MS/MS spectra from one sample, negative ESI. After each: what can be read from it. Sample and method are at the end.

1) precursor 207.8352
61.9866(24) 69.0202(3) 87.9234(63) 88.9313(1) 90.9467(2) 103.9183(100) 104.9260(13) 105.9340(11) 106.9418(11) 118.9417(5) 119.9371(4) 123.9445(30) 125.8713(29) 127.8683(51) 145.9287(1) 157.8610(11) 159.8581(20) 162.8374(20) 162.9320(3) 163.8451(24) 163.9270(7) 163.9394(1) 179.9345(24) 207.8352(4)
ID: Reads as inorganic or metal-containing ion. The spectrum may be mixed. Observed at 14.2 min. Collision energy 30.

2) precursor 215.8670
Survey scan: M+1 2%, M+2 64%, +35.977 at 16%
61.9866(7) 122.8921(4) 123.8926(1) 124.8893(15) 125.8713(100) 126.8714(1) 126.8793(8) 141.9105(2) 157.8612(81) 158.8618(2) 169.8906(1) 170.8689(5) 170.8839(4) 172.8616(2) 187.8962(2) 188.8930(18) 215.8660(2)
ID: Reads as inorganic or metal-containing ion. Observed at 14.2 min. Collision energy 30.

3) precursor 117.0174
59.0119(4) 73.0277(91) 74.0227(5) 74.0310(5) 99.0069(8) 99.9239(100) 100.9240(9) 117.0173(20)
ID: Reads as inorganic or metal-containing ion. The spectrum may be mixed. Observed at 14.2 min. Collision energy 30.

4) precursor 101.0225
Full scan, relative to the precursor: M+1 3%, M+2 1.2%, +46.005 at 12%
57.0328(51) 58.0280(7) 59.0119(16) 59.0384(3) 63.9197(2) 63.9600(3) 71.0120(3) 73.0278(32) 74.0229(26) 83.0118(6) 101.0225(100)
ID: Losses from the precursor: H2O to 83.0118, CO to 73.0278, C2H2O to 59.0119, CO2 to 57.0328. No formula scored well. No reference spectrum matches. Observed at 14.2 min. Collision energy 30.

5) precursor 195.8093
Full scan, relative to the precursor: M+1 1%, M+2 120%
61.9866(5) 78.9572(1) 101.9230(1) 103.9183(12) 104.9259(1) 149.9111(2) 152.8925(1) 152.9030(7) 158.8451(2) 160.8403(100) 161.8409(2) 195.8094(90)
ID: Reads as inorganic or metal-containing ion. Observed at 14.2 min. Collision energy 30.

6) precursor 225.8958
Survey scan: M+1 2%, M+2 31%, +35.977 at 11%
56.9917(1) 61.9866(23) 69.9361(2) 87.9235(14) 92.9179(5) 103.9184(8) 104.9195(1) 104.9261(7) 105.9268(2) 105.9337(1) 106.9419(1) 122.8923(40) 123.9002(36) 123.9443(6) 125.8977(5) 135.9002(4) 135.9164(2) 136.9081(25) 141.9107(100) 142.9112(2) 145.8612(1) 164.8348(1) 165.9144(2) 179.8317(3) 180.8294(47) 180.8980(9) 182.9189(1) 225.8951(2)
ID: Reads as inorganic or metal-containing ion. Observed at 14.2 min. Collision energy 30.

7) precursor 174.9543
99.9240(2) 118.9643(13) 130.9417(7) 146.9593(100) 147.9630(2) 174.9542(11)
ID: Likely calcium adduct ion: CaC3H3O6-. Observed at 14.2 min. Collision energy 30.

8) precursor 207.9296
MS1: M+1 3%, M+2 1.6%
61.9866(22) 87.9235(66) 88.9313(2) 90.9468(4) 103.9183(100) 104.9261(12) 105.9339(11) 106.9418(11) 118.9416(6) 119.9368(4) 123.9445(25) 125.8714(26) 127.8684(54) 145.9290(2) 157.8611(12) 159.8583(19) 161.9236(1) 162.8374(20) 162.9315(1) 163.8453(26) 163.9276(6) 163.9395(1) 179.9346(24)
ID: Reads as inorganic or metal-containing ion. Observed at 14.2 min. Collision energy 30.

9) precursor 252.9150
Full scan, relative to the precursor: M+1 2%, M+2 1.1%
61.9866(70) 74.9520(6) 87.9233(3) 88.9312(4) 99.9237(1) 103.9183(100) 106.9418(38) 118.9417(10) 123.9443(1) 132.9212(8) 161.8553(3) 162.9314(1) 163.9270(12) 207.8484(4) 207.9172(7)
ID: Reads as inorganic or metal-containing ion. Observed at 14.2 min. Collision energy 30.

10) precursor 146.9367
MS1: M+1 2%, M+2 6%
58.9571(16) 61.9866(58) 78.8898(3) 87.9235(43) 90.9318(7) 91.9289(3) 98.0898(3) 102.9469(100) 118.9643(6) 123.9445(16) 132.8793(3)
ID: Reads as inorganic or metal-containing ion. Observed at 14.2 min. Collision energy 30.

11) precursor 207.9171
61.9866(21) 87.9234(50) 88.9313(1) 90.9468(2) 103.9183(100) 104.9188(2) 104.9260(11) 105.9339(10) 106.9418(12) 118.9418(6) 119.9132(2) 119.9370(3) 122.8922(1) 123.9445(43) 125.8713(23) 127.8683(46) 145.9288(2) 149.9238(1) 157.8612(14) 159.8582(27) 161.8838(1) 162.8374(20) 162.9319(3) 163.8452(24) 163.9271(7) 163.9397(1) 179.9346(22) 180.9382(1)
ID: Reads as inorganic or metal-containing ion. The spectrum may be mixed. Observed at 14.2 min. Collision energy 30.

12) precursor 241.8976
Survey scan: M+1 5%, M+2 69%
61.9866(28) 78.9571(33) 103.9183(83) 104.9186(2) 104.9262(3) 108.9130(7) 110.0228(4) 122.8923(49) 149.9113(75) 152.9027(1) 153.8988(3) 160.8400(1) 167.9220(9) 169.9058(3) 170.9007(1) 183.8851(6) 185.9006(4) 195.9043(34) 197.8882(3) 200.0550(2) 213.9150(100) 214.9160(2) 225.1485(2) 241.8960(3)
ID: Reads as inorganic or metal-containing ion. Observed at 14.2 min. Collision energy 30.

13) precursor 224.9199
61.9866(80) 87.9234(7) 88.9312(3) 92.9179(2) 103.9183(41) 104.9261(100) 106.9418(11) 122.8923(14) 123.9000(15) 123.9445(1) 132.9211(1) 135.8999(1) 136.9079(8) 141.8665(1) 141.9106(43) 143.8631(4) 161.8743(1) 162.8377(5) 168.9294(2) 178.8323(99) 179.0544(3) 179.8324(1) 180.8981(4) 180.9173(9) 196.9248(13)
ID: Reads as inorganic or metal-containing ion. The spectrum may be mixed. Observed at 14.2 min. Collision energy 30.

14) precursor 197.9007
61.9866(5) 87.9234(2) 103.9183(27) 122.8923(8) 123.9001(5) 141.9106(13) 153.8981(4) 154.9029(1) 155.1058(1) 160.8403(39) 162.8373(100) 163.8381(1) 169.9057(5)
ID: Reads as inorganic or metal-containing ion. The spectrum may be mixed. Observed at 14.3 min. Collision energy 30.

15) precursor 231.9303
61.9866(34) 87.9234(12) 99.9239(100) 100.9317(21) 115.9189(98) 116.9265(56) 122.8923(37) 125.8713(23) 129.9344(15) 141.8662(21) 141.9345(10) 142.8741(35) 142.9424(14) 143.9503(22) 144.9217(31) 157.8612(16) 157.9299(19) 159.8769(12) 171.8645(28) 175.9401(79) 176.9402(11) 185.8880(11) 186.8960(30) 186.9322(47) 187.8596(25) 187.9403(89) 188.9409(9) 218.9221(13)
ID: Reads as inorganic or metal-containing ion. Observed at 14.3 min. Collision energy 30.

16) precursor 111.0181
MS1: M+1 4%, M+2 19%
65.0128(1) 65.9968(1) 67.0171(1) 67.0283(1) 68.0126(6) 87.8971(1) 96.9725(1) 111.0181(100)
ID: Losses from the precursor: HNCO to 68.0126, CO2 to 67.0283, CH3NO to 65.9968, CH2O2 to 65.0128. No formula scored well. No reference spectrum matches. Observed at 14.3 min. Collision energy 30.

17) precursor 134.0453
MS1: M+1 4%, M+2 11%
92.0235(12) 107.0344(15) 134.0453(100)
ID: Losses from the precursor: HCN to 107.0344. The ion is C4H8NO4-. This scan alone may not settle the call. Observed at 14.3 min. Collision energy 30.

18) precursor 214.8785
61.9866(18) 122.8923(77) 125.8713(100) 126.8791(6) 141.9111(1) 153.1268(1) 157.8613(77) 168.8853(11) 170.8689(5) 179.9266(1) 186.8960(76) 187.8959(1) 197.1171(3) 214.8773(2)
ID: Reads as inorganic or metal-containing ion. The spectrum may be mixed. Observed at 14.3 min. Collision energy 30.

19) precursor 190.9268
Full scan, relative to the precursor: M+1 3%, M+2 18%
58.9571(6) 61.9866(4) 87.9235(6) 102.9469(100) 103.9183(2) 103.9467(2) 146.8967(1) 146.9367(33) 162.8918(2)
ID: Reads as inorganic or metal-containing ion. Observed at 14.3 min. Collision energy 30.

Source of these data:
Sample origin: Homo sapiens
Method: negative mode, HSS T3 reversed phase
Time: 72 h pyruvate deprivation
Material: colorectal cancer cells
Genotype: wild type (negative control shRNA)
Treatment: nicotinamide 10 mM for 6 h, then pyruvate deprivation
Strain: RKO
Study: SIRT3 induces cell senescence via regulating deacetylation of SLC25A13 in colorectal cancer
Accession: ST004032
